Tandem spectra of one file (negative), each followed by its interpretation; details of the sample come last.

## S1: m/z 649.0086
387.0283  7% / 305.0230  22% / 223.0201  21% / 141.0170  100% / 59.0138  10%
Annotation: Probably not a sample metabolite as such: salt cluster ion, C14H24O18PNa6-.

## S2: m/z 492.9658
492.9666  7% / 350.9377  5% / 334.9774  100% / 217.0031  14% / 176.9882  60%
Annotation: Likely inorganic or metal-containing ion.

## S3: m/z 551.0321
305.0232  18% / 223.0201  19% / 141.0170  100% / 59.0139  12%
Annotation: Probably not a sample metabolite as such: salt cluster ion, C14H21O14Na6-.

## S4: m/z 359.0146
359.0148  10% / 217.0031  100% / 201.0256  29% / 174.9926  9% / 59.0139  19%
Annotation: Ranked ion formulas (unconfirmed): C6H17O13P2- 0.52. Assuming C6H17O13P2-: fragment formulas: 217.0031 C4H11O6P2-, 201.0256 C4H9O9-, 174.9926 C2H9O5P2-, 59.0139 C2H3O2-.

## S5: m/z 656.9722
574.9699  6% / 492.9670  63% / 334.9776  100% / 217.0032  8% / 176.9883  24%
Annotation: Likely inorganic or metal-containing ion.

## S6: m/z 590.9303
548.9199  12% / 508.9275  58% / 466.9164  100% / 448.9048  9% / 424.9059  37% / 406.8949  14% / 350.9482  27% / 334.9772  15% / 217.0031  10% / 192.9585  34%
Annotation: Likely inorganic or metal-containing ion.

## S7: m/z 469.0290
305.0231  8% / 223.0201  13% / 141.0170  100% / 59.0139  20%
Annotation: Probably not a sample metabolite as such: salt cluster ion, C12H18O12Na5-.

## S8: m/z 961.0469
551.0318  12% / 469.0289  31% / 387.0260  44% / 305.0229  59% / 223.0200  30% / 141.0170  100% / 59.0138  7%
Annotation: Probably not a sample metabolite as such: salt cluster ion, C24H36O24Na11-.

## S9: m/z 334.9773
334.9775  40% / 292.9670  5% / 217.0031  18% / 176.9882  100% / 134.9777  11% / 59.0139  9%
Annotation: Ranked ion formulas (unconfirmed): C8H9N4O5P2S- 0.14; C10H9Cl2N4O3S- 0.14.

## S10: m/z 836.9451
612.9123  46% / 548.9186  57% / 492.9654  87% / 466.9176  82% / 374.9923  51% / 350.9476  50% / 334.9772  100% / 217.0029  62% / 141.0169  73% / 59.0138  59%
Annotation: No confident match or formula.

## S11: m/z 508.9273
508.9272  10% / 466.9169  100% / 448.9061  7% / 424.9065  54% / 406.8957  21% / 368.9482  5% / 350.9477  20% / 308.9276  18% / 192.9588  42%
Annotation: Likely inorganic or metal-containing ion.

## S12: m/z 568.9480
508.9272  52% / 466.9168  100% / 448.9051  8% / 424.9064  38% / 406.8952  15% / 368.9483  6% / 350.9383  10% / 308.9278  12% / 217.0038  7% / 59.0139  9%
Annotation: Likely inorganic or metal-containing ion.

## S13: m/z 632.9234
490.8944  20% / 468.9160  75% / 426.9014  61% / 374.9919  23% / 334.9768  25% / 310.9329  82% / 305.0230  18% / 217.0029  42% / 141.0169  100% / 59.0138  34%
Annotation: Likely inorganic or metal-containing ion.

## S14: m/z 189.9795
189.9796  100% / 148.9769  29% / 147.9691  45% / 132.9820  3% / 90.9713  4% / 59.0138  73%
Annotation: Likely inorganic or metal-containing ion.

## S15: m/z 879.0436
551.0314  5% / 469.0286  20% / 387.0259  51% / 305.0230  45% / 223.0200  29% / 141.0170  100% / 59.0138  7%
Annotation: Probably not a sample metabolite as such: salt cluster ion, C22H33O22Na10-.

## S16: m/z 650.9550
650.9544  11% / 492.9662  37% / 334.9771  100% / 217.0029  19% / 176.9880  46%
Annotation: Likely inorganic or metal-containing ion.

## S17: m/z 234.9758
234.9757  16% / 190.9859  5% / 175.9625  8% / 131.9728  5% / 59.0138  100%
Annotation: Ranked ion formulas (unconfirmed): C5H4N2O7P- 0.15.

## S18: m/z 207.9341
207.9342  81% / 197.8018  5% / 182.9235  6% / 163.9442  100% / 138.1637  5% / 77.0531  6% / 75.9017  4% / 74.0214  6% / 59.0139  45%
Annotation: Losses from the precursor: CO2 to 163.9442.

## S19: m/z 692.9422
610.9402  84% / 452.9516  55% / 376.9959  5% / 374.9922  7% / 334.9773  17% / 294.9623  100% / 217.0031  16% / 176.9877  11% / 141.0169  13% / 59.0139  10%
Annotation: Likely inorganic or metal-containing ion.

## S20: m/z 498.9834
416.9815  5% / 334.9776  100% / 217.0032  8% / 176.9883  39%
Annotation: Likely inorganic or metal-containing ion.

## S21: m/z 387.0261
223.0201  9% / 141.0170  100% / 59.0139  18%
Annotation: Probably not a sample metabolite as such: salt cluster ion, C10H15O10Na4-.

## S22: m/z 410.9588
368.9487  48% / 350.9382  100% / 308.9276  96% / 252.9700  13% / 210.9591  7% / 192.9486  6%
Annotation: Likely inorganic or metal-containing ion.

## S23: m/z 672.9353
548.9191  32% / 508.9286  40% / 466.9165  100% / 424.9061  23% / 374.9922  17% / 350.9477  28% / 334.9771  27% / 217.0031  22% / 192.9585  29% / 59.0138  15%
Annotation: Likely inorganic or metal-containing ion.

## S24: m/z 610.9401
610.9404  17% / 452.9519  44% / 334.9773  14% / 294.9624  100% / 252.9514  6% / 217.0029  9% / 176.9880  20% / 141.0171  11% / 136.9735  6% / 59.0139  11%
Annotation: Likely inorganic or metal-containing ion.

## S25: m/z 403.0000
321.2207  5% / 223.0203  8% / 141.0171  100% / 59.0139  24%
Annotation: Probably not a sample metabolite as such: salt cluster ion, C8H15O12PNa3-.

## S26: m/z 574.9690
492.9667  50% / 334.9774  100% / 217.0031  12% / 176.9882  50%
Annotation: Likely inorganic or metal-containing ion.

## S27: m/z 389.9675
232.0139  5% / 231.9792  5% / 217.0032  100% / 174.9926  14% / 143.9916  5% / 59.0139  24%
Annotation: No annotation.

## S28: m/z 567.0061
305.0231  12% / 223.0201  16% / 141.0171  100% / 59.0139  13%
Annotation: Probably not a sample metabolite as such: salt cluster ion, C12H21O16PNa5-.

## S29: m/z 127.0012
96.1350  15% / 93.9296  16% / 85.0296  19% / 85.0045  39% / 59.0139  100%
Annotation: Not annotated.

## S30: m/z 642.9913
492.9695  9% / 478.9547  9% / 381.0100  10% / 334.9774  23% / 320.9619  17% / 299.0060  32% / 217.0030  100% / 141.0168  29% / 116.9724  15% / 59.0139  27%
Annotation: No confident match or formula.

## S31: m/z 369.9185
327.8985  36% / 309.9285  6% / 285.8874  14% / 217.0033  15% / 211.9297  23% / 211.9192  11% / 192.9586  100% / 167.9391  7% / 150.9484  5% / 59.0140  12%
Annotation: Likely inorganic or metal-containing ion.

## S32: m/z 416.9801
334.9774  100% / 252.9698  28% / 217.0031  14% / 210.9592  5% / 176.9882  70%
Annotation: Likely inorganic or metal-containing ion.

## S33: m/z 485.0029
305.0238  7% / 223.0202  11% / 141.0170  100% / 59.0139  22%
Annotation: Probably not a sample metabolite as such: salt cluster ion, C12H18O12Na4K-.

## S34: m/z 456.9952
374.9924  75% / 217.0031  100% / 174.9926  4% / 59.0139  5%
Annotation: Likely metal adduct ion.
